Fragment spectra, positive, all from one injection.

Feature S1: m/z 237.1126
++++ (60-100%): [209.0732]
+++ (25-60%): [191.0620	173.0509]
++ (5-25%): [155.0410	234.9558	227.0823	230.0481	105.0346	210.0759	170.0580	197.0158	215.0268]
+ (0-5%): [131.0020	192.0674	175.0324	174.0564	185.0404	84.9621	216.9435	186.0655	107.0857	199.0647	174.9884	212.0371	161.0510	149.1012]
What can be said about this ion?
Ion formula probably C13H17O4+. A better scan would help confirm this. Much of the strong signal is not assigned to this ion. tR 3.9 min.

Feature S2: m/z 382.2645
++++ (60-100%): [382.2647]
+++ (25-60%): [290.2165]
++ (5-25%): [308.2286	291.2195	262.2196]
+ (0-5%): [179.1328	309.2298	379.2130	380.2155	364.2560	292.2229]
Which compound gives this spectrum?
Formula: undetermined. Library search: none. tR 4.0 min.

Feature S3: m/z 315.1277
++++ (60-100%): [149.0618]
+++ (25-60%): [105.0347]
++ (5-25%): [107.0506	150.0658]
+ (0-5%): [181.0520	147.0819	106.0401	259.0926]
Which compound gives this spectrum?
Formula candidates: C16H19N4OS+ (score 0.25, explains 92%). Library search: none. tR 3.9 min.

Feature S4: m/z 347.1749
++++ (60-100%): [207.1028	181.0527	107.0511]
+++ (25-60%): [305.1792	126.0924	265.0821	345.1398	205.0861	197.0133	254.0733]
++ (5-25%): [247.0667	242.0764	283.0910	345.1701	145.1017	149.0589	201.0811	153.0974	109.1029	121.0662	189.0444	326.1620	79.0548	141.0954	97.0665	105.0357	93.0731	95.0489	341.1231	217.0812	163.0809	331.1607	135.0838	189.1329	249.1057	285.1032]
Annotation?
Low-mass fragments fit 109.1029 C8H13+, 97.0665 C6H9O+. Formula: undetermined. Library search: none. tR 4.2 min.

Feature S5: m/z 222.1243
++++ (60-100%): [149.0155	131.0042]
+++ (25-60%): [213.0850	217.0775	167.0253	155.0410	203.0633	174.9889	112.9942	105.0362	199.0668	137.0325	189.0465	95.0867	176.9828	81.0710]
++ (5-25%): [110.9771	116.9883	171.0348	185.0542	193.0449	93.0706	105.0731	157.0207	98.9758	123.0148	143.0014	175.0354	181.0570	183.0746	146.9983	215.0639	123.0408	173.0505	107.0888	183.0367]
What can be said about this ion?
Low-mass fragments fit 95.0867 C7H11+, 93.0706 C7H9+, 81.0710 C6H9+. Formula: undetermined. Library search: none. tR 4.4 min.

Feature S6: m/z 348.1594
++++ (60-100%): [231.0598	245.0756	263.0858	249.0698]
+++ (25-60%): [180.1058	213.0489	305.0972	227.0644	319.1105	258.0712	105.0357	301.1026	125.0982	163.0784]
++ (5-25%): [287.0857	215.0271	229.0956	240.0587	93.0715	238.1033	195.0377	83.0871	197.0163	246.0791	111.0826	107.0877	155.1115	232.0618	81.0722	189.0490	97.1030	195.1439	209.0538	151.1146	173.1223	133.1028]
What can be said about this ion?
Low-mass fragments fit 97.1030 C7H13+, 93.0715 C7H9+, 83.0871 C6H11+. Formula: undetermined. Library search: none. tR 4.6 min.

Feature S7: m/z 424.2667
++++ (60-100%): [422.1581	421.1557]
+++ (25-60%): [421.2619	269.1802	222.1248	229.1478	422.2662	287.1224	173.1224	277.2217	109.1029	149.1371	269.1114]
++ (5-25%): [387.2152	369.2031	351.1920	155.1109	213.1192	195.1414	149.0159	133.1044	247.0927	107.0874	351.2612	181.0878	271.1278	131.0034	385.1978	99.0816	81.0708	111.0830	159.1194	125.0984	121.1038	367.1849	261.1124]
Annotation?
Ion formula probably C21H39NNaO6+. This ion alone may not settle the call. Much of the strong signal is not assigned to this ion. tR 4.5 min.

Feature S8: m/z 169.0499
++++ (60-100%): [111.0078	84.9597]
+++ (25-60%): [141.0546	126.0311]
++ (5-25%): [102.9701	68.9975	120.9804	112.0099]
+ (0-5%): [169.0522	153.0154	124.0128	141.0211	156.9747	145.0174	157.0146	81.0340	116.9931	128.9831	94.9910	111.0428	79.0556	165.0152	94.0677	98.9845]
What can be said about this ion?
Likely formula C8H8O4 ([M+H]+, ion C8H9O4+). Class: Organooxygen compounds. A better scan would help confirm this. tR 1.5 min.
Candidates for C8H8O4 [M+H]+, with the chance of each: 2,6-Dimethoxyquinone, COC1=CC(=O)C=C(OC)C1=O 30% | 2,5-Dimethoxy-1,4-benzoquinone, COC1=CC(=O)C(OC)=CC1=O 13% | 3,5-dimethoxycyclohexa-3,5-diene-1,2-dione, COC1=CC(=O)C(=O)C(OC)=C1 5% | 4,5-dimethoxycyclohexa-3,5-diene-1,2-dione, COC1=CC(=O)C(=O)C=C1OC 4% | 2,3-Dimethoxy-1,4-benzoquinone, COC1=C(OC)C(=O)C=CC1=O 3% | not listed 45%
Fragment ions: 68.9975: C3HO2+ | 111.0078: C5H3O3+ | 141.0546: C7H9O3+

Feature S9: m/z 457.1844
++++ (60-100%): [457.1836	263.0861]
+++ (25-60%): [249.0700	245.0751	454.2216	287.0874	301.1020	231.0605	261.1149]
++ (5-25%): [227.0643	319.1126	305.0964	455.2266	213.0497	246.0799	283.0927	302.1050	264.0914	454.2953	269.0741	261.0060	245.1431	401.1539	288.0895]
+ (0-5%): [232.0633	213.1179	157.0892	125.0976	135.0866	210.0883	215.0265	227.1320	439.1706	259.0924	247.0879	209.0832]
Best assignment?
Ion formula probably C20H34KO9+. This ion alone may not settle the call. tR 4.6 min.

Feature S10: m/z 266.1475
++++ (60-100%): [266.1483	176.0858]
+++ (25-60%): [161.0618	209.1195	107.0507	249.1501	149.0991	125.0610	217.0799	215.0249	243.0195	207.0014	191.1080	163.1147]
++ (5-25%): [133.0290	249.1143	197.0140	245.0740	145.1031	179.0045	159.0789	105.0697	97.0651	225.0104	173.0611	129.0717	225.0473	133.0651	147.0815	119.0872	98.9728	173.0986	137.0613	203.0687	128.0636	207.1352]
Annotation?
Ion formula probably C15H21O4+. The selected precursor is its M+1 isotope peak. tR 3.6 min.

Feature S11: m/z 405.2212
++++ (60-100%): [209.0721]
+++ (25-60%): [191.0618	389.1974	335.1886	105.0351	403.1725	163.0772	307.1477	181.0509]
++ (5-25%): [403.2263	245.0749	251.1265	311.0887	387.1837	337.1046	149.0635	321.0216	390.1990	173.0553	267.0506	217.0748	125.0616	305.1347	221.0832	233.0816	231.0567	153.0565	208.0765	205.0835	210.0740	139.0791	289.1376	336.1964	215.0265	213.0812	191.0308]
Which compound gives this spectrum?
Ion formula probably C21H34NaO6+. This ion alone may not settle the call. Much of the strong signal is not assigned to this ion. tR 3.9 min.

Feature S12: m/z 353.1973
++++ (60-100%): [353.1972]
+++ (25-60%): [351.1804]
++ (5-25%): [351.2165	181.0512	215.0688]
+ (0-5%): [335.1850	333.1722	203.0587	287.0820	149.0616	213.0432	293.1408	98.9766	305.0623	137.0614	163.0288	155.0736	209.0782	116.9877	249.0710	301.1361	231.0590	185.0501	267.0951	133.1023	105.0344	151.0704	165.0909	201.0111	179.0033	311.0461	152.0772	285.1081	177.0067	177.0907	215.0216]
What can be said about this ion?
Formula candidates: C20H25N4O2+ (score 0.42, explains 66%). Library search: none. tR 3.4 min.

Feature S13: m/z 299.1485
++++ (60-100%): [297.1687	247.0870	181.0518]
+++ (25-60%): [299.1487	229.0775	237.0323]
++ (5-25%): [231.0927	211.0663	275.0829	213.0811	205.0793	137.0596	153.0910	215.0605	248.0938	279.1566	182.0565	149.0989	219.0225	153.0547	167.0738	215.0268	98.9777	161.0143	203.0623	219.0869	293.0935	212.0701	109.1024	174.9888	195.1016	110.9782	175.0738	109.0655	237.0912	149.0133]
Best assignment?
Neutral losses: C6H10O4 to 153.0910. Low-mass fragments fit 109.1024 C8H13+. Formula: undetermined. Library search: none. tR 3.2 min.

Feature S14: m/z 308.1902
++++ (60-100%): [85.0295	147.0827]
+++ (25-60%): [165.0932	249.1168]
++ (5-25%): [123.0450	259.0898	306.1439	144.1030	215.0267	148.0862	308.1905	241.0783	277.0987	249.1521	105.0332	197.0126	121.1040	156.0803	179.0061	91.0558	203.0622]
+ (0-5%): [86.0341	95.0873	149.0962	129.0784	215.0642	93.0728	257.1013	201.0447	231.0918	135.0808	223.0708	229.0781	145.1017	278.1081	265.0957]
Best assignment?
Neutral losses: C3H9N to 249.1168. Low-mass fragments fit 85.0295 C4H5O2+. Formula candidates: C14H30NO4S+ (score 0.32, explains 63%). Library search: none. tR 3.9 min.

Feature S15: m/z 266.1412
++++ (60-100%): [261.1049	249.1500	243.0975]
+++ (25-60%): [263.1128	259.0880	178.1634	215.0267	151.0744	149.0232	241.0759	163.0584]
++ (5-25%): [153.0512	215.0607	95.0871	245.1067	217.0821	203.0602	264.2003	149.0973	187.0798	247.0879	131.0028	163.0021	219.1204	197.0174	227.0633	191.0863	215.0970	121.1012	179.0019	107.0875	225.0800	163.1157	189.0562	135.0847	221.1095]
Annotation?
Low-mass fragments fit 107.0875 C8H11+, 95.0871 C7H11+. Formula: undetermined. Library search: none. tR 4.0 min.

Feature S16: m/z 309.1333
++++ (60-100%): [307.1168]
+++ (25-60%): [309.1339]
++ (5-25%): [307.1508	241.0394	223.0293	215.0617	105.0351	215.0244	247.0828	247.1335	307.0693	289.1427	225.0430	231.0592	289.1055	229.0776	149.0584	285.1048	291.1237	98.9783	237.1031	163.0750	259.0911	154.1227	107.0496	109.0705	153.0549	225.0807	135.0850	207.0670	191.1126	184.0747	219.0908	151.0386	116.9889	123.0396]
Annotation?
Formula candidates: C17H17N4O2+ (score 0.12, explains 52%). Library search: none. tR 2.9 min.

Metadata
Sample origin: Homo sapiens
Mass spectrometer: impact
Material: Stool
Method: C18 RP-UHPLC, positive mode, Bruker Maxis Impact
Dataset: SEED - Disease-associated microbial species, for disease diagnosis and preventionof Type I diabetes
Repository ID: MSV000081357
